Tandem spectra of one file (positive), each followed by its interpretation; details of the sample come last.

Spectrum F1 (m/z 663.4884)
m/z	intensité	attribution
128.0285	2
284.8158	3
421.2689	6	C21H38N2NaO5+
422.2668	3
429.3147	2
435.2747	2	C23H40NaO6+
576.4594	11
577.4825	2
578.4565	2
645.4731	4
661.4522	2
663.4882	100	precursor
What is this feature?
[M+Na]+ of C36H68N2O7; a weak lead is Topostin D (D640), CCCCCCCCCCCCCC(CC(=O)NCC(=O)NC(CO)C(=O)O)OC(=O)CCCCCCCCCCCC(C)C or something close to it. A better scan would help confirm this. RT 9.7 min.
Ranked candidates for C36H68N2O7 [M+Na]+: 0.30 CC(C)CCCCCCCCCCCC(=O)OC(CCCCCCCCCCC(C)C)CC(=O)NCC(=O)NC(CO)C(=O)O | 0.10 Topostin D (D640), CCCCCCCCCCCCCC(CC(=O)NCC(=O)NC(CO)C(=O)O)OC(=O)CCCCCCCCCCCC(C)C | 0.04 NAGlySer 15:0/16:0, CCCCCCCCCCCCCCC(=O)OC(CCCCCCCC)CCCCCCC(=O)NCC(=O)NC(CO)C(=O)O | 0.03 CC(C)CCCCCCCCCCCC(CC(=O)NCC(=O)NC(CO)C(=O)O)OC(=O)CCCCCCCCCCC(C)C (in silico) | 0.53 not listed

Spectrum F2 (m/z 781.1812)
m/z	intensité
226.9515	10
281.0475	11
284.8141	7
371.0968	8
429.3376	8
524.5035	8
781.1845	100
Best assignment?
Reads as siloxane background ion. A better scan would help confirm this. RT 9.8 min.

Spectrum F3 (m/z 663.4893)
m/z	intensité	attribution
128.0304	3	C3H7NNaO3+
252.2664	3	C17H34N+
264.2672	5
284.8114	3
334.2367	3
335.2511	2
421.2067	2
421.2659	13	C21H38N2NaO5+
422.2741	4
435.2780	2
558.4458	3	C33H61NNaO4+
576.4570	15	C33H63NNaO5+
577.4661	5
601.4904	3	C35H66N2NaO4+
645.4828	8	C36H66N2NaO6+
646.4756	3
663.4897	100	precursor
What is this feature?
[M+Na]+ of C36H68N2O7; a weak lead is Topostin D (D640), CCCCCCCCCCCCCC(CC(=O)NCC(=O)NC(CO)C(=O)O)OC(=O)CCCCCCCCCCCC(C)C or something close to it. RT 9.8 min.
Ranked candidates for C36H68N2O7 [M+Na]+: 0.30 CC(C)CCCCCCCCCCCC(=O)OC(CCCCCCCCCCC(C)C)CC(=O)NCC(=O)NC(CO)C(=O)O | 0.11 Topostin D (D640), CCCCCCCCCCCCCC(CC(=O)NCC(=O)NC(CO)C(=O)O)OC(=O)CCCCCCCCCCCC(C)C | 0.04 NAGlySer 15:0/16:0, CCCCCCCCCCCCCCC(=O)OC(CCCCCCCC)CCCCCCC(=O)NCC(=O)NC(CO)C(=O)O | 0.03 CC(C)CCCCCCCCCCCC(CC(=O)NCC(=O)NC(CO)C(=O)O)OC(=O)CCCCCCCCCCC(C)C (in silico) | 0.52 not listed

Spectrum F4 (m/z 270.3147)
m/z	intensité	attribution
184.2082	4
184.8845	4
186.2206	35	C12H28N+
187.2251	5
270.3142	100	precursor
What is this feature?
Composition C18H40N+; not identified further. Class: Organonitrogen compounds. A better scan would help confirm this. RT 10.2 min.

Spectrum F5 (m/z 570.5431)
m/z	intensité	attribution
70.0636	2
81.0716	2
83.0854	2
95.0847	8	C7H11+
97.1009	4	C7H13+
109.1011	5	C8H13+
111.1163	6	C8H15+
121.1011	2
123.1163	4	C9H15+
137.1362	3
156.1397	2
251.2341	5
254.2855	10	C17H36N+
255.2878	3
266.2842	59	C18H36N+
267.2875	11
268.2620	12	C17H34NO+
269.2681	3
280.3000	3
284.2941	81	C18H38NO+
285.2972	18
298.3087	4	C19H40NO+
302.3035	8	C18H40NO2+
303.3052	3
308.2932	5	C20H38NO+
326.3027	12	C20H40NO2+
516.5110	4	C35H66NO+
517.5154	2
534.5220	32	C35H68NO2+
535.5259	13
536.5278	4
552.5313	100	C35H70NO3+
553.5354	49
554.5372	9
568.5660	5
570.5426	9	precursor
What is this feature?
Tentatively the lipid Cer 35:0;O3 (C35H71NO4, [M+H]+). RT 10.3 min.

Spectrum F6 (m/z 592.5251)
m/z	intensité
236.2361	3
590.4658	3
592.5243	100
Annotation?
Composition C35H71NNaO4+; not identified further. This ion alone may not settle the call. RT 10.3 min.

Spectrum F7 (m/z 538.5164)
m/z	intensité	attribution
80.9479	9
158.9618	7
200.9535	7
216.9212	11
252.2689	19	C17H34N+
264.2685	100	C18H34N+
265.2737	30
282.2766	57
299.3069	6
363.7920	6
What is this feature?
Likely the lipid Cer 34:1;O2 (C34H67NO3, [M+H]+). A better scan would help confirm this. RT 10.6 min.

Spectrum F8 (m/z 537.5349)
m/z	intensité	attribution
281.2957	16	C18H37N2+
282.2790	100	C18H36NO+
283.2817	23
299.3040	21	C18H39N2O+
300.3081	3
Which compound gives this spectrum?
[M+H]+ of C34H68N2O2; a weak lead is N-[2-(hexadecanoylamino)ethyl]hexadecanamide, CCCCCCCCCCCCCCCC(=O)NCCNC(=O)CCCCCCCCCCCCCCC or something close to it. RT 11.3 min.
Ranked candidates for C34H68N2O2 [M+H]+: 0.68 N-[2-(hexadecanoylamino)ethyl]hexadecanamide, CCCCCCCCCCCCCCCC(=O)NCCNC(=O)CCCCCCCCCCCCCCC | 0.32 not listed

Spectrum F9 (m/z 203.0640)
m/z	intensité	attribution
159.0941	6
163.0330	16	C8H7N2S+
164.0410	10
186.1292	4
188.0407	21
203.0639	100	precursor
Best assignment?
Ion formula probably C11H11N2S+. RT 12.0 min.
Ranked candidates: 0.17 1,6-dimethyl-[1,3]thiazolo[3,2-a]benzimidazole, Cc1ccc2c(c1)nc1scc(C)n12 as [M+H]+ | 0.07 Cc1ccc2nc3scc(C)n3c2c1 as [M+H]+ (in silico) | 0.03 1,4-dimethyl-[1,3]thiazolo[3,2-a]benzimidazol-4-ium, Cc1csc2n1c1ccccc1[n+]2C as [M]+ | 0.73 not listed

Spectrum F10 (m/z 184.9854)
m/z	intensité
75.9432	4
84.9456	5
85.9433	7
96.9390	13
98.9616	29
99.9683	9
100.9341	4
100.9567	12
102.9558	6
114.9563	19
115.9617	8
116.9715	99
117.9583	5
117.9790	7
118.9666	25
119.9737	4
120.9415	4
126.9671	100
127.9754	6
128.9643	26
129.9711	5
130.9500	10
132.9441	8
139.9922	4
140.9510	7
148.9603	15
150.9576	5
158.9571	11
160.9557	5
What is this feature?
Reads as inorganic or metal-containing ion. RT 12.2 min.

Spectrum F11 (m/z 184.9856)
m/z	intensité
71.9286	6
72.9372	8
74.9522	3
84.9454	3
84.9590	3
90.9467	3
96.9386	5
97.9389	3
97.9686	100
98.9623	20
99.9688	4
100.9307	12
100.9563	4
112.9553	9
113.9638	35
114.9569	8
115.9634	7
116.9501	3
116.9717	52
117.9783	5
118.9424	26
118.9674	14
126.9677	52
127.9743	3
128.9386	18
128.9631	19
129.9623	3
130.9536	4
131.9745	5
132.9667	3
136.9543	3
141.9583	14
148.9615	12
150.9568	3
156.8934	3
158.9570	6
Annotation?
Reads as inorganic or metal-containing ion. RT 12.3 min.

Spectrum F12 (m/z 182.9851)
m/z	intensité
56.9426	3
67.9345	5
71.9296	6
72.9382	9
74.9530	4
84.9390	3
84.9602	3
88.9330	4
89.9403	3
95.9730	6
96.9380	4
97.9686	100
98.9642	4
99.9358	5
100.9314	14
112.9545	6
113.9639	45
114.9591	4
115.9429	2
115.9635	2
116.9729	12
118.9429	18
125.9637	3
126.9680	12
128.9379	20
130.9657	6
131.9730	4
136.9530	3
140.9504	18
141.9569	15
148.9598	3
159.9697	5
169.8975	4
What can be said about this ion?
Reads as inorganic or metal-containing ion. RT 12.3 min.

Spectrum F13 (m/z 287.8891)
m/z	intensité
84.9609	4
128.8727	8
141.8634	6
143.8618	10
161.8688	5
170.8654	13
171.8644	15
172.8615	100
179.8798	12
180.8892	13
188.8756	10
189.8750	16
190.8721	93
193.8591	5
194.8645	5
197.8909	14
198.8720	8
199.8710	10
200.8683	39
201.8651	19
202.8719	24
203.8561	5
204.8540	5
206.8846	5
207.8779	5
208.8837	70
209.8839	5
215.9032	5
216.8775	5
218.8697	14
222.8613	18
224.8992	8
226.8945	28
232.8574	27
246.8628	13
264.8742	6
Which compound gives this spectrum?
Reads as inorganic or metal-containing ion. RT 12.4 min.

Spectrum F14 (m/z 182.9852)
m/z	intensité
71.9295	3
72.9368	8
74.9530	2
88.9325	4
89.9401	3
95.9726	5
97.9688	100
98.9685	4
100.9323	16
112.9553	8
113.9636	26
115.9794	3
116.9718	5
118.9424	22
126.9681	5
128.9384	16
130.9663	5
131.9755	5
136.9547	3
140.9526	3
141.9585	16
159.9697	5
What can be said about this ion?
Reads as inorganic or metal-containing ion. RT 12.4 min.

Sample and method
Organism: Homo sapiens
Acquired on: maXis
Preparation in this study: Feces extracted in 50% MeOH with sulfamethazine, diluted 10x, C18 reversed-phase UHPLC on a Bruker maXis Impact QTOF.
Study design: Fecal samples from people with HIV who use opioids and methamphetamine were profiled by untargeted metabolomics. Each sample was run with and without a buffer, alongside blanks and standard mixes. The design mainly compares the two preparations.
Method: C18 RP-UHPLC, Bruker maXis Impact
Treatment: no buffer
Material: feces
Extract: 50% methanol
Clinical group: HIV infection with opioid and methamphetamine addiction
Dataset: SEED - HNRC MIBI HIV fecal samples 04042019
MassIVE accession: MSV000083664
